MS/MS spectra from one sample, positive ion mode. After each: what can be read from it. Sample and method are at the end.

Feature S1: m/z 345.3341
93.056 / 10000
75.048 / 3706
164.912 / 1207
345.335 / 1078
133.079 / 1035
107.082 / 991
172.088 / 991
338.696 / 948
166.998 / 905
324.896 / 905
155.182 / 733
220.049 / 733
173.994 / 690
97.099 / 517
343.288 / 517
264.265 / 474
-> Ion formula probably C21H45O3+. tR 11.1 min.

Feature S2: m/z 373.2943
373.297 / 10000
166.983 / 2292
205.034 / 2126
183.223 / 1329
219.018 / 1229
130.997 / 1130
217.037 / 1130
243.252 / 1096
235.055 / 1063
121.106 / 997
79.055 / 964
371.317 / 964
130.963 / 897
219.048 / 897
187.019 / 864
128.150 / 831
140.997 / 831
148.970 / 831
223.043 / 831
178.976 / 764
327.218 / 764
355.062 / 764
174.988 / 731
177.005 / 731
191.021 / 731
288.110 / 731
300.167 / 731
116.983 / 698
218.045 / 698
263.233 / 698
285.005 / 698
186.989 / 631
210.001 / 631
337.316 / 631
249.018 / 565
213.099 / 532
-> Precursor loses HCl to 337.316. Fragments with one fitting formula: 79.055 C6H7+. tR 11.2 min.

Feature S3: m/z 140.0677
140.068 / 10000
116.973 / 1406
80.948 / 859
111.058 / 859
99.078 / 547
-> Composition C5H11NNaO2+; not identified further. Another ion of the same compound would help confirm this. tR 11.2 min.

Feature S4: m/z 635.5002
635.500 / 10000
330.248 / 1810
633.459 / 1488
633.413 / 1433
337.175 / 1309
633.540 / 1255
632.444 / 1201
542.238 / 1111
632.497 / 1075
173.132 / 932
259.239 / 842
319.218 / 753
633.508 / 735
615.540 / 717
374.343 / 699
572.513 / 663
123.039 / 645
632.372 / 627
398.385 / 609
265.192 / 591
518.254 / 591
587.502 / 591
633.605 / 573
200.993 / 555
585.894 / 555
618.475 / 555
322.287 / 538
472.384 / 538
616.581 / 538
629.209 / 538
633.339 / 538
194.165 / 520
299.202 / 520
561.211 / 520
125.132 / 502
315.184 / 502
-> Ion formula probably C40H68NaO4+. Another ion of the same compound would help confirm this. tR 11.2 min.

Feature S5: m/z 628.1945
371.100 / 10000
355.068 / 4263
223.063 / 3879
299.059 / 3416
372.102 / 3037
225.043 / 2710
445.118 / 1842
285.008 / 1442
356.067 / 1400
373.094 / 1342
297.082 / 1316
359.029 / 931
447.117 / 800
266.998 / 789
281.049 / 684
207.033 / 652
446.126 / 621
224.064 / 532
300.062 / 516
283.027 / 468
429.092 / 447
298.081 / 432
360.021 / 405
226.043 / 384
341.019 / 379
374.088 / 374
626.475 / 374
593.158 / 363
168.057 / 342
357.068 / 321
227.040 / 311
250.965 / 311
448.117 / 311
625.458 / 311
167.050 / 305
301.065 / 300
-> Likely siloxane background ion. Confidence 0.95. tR 11.3 min.

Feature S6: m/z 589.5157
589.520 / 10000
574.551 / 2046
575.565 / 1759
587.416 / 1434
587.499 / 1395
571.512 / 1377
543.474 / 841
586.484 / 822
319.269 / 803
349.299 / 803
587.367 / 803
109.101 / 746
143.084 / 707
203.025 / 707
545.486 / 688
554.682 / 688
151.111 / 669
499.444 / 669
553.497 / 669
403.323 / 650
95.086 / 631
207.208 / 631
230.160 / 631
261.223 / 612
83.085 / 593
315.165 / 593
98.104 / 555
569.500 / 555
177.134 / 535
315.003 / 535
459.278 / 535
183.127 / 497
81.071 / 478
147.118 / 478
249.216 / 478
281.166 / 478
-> Ion formula probably C38H69O4+. A better scan would help confirm this. tR 11.7 min.

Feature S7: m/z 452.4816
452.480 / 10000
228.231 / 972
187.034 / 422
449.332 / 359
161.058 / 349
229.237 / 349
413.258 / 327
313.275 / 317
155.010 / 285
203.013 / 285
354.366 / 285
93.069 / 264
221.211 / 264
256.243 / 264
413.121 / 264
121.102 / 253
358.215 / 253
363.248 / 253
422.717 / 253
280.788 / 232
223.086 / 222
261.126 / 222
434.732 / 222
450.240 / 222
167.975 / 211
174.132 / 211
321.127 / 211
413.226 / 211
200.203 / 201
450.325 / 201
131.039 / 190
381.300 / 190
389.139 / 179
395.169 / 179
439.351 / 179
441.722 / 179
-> Ion formula probably C30H62NO+. tR 11.7 min.

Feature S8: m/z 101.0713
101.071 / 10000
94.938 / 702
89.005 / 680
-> Ion formula probably C4H9N2O+. A better scan would help confirm this. tR 11.9 min.

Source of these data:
Sample origin: Mus musculus
Acquired on: maXis
Preparation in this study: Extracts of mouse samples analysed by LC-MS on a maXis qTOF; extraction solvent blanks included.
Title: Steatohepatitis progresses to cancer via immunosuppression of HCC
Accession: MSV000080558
